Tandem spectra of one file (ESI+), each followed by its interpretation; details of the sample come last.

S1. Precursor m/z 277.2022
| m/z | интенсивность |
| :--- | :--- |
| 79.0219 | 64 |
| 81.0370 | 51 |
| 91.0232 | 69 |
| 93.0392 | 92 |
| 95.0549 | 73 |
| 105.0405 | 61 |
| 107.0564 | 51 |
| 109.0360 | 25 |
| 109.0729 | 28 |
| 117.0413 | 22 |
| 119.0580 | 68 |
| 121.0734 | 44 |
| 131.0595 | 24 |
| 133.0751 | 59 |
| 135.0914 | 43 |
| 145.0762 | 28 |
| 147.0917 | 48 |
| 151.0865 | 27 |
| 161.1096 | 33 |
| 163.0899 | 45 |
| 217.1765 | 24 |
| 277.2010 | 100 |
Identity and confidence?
Small ions: 147.0917 C9H11N2+, 145.0762 C9H9N2+, 135.0914 C8H11N2+, 131.0595 C8H7N2+. Formula: undetermined. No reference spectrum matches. Eluted at 4.5 min.

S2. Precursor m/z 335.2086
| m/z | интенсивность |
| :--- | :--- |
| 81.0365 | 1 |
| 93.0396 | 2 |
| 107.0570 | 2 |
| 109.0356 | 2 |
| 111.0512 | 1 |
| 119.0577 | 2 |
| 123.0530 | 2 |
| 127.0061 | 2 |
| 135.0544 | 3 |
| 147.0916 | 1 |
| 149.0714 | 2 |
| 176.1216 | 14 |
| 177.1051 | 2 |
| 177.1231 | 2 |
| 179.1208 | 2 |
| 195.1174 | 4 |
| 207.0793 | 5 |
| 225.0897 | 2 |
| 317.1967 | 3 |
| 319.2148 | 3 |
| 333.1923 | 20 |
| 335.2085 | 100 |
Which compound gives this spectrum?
Neutral losses: H2O to 317.1967. Small ions: 147.0916 C9H11N2+. Formula: undetermined. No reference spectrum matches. Eluted at 4.5 min.

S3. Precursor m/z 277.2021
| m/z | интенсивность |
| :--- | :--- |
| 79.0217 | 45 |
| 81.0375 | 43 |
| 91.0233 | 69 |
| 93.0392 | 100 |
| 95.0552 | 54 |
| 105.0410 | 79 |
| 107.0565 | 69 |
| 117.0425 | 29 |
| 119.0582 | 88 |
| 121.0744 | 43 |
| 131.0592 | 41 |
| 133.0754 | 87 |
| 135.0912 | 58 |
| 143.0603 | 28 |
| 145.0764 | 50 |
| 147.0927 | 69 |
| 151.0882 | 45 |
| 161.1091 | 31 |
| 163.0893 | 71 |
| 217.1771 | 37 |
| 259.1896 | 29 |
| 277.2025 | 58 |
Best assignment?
Small ions: 145.0764 C9H9N2+, 135.0912 C8H11N2+, 133.0754 C8H9N2+. Formula: undetermined. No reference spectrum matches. Eluted at 4.5 min.

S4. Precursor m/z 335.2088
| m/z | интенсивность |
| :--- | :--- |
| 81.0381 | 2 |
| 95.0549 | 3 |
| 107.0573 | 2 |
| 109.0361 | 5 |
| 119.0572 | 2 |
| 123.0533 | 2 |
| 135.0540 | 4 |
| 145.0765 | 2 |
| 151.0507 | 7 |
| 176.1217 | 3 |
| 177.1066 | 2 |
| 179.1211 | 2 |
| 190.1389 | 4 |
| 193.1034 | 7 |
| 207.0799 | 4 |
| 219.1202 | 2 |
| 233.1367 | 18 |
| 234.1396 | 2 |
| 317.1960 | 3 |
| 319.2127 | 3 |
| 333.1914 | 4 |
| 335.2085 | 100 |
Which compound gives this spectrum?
Small ions: 145.0765 C9H9N2+. Formula: undetermined. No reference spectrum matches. Eluted at 4.5 min.

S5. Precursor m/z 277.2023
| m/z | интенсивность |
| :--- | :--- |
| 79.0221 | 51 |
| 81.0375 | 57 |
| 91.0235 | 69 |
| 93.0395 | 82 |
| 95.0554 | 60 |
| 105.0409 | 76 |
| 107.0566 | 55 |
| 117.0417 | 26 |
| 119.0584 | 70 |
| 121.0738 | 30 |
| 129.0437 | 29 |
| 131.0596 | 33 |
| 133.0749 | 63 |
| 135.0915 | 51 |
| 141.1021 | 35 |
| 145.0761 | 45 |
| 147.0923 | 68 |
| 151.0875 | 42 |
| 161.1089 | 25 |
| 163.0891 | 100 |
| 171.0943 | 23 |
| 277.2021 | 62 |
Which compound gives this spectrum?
Small ions: 145.0761 C9H9N2+, 135.0915 C8H11N2+, 131.0596 C8H7N2+. Formula: undetermined. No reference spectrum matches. Eluted at 4.5 min.

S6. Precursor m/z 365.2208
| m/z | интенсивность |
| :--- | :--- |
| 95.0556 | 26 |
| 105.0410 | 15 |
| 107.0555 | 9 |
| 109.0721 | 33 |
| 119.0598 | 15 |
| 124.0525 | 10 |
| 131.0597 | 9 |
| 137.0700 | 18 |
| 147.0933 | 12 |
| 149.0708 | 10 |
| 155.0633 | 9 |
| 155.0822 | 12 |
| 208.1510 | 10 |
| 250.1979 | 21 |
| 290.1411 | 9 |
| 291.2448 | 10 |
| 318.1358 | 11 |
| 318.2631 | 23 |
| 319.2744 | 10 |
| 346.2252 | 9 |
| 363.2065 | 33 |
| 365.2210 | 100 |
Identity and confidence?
Small ions: 131.0597 C8H7N2+, 119.0598 C7H7N2+. Formula: undetermined. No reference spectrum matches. Eluted at 4.5 min.

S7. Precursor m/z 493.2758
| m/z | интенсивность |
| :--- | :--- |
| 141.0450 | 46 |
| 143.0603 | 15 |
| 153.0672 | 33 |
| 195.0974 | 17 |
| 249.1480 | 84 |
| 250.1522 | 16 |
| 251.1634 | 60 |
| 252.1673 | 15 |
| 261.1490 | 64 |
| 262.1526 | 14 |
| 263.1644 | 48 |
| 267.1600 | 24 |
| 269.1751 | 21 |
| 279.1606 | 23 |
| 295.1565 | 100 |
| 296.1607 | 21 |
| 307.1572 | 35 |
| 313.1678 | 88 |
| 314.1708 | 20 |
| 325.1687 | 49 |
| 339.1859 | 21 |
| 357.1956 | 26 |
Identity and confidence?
Small ions: 143.0603 C9H7N2+, 141.0450 C9H5N2+. Formula: undetermined. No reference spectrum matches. Eluted at 4.6 min.

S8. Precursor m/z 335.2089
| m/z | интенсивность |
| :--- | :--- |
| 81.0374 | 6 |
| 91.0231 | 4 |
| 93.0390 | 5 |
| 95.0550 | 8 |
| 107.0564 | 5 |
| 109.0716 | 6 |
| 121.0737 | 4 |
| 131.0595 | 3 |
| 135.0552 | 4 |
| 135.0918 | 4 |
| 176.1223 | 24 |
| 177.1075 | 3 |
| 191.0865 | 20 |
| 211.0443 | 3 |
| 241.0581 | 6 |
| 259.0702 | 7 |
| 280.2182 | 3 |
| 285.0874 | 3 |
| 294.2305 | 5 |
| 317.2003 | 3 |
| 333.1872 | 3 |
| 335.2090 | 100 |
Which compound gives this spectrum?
Small ions: 135.0918 C8H11N2+, 131.0595 C8H7N2+. Formula: undetermined. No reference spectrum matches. Eluted at 4.6 min.

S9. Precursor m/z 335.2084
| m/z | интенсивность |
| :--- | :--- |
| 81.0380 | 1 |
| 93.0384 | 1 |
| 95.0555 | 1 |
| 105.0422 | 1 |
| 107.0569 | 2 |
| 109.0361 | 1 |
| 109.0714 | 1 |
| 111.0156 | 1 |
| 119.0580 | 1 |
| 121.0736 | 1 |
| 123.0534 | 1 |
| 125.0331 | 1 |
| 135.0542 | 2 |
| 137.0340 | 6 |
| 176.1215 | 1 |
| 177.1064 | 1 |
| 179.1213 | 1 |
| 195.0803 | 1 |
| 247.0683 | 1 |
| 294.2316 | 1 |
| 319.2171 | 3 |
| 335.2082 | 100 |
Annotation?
Formula: undetermined. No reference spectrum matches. Eluted at 4.6 min.

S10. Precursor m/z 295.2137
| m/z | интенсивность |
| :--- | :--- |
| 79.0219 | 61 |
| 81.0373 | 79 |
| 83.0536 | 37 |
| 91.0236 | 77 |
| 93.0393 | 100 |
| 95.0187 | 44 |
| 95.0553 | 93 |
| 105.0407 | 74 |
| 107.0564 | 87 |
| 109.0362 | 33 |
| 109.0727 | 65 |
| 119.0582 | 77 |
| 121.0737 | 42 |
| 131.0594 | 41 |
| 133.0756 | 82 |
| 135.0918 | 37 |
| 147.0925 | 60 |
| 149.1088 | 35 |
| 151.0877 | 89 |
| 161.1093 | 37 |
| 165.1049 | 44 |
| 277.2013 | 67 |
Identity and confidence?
Neutral losses: H2O to 277.2013. Small ions: 135.0918 C8H11N2+, 133.0756 C8H9N2+. Formula: undetermined. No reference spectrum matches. Eluted at 4.6 min.

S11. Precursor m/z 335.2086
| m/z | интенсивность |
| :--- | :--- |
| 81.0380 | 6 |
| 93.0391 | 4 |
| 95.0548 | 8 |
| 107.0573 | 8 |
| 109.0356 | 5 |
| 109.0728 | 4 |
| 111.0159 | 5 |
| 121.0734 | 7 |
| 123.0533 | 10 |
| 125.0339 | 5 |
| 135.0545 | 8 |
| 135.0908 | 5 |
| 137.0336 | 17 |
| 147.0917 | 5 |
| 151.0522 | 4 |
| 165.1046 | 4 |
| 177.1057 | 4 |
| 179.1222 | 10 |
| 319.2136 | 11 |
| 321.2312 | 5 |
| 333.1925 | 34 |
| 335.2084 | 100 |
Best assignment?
Small ions: 147.0917 C9H11N2+, 125.0339 C5H5N2O2+. Formula: undetermined. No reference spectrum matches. Eluted at 4.7 min.

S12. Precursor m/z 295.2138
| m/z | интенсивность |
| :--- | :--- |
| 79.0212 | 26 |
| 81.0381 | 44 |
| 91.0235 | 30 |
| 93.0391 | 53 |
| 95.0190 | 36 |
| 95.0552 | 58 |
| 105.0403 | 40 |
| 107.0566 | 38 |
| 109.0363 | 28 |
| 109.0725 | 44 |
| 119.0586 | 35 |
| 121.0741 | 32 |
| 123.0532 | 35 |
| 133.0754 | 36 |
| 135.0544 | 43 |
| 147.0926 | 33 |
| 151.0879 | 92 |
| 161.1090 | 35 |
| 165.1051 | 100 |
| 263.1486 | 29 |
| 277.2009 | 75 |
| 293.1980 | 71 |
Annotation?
Small ions: 133.0754 C8H9N2+. Formula: undetermined. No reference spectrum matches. Eluted at 4.7 min.

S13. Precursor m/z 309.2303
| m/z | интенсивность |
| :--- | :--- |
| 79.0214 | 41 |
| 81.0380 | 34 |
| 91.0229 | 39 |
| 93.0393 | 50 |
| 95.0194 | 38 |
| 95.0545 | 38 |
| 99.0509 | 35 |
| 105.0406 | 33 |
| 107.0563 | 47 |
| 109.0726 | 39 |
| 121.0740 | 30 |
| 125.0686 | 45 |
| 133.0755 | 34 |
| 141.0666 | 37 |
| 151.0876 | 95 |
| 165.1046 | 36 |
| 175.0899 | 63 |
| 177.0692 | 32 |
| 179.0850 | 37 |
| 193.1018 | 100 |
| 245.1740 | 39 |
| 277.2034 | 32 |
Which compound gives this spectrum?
Neutral losses: CH4O to 277.2034. Small ions: 133.0755 C8H9N2+. Formula: undetermined. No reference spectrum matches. Eluted at 4.7 min.

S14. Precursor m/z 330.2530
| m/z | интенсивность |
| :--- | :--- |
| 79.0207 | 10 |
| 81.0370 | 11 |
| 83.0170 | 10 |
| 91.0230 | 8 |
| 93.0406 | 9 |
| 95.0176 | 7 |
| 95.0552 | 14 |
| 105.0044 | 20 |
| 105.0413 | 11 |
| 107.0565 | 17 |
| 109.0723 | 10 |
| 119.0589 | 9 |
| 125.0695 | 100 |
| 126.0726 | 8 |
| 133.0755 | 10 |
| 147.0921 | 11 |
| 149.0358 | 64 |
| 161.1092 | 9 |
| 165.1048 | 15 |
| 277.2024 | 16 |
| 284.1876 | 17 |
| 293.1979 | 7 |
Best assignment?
Small ions: 147.0921 C9H11N2+, 133.0755 C8H9N2+. Formula: undetermined. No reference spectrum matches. Eluted at 4.7 min.

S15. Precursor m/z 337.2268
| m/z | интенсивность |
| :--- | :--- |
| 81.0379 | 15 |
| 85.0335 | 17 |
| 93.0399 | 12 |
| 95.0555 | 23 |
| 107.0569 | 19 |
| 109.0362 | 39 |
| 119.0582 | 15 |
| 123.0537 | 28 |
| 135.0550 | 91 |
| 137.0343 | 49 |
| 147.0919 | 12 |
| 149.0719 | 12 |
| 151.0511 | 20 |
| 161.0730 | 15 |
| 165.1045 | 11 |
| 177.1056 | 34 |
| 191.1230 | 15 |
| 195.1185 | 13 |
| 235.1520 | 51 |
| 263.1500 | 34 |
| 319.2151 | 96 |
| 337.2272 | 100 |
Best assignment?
Neutral losses: H2O to 319.2151. Small ions: 147.0919 C9H11N2+. Formula: undetermined. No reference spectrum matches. Eluted at 4.7 min.

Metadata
Sample origin: Aspropaxillus giganteus
MS platform: impact HD
This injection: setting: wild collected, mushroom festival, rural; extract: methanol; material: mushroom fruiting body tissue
Study: Mount Pisgah Mushrooms 2019 Samples
Accession: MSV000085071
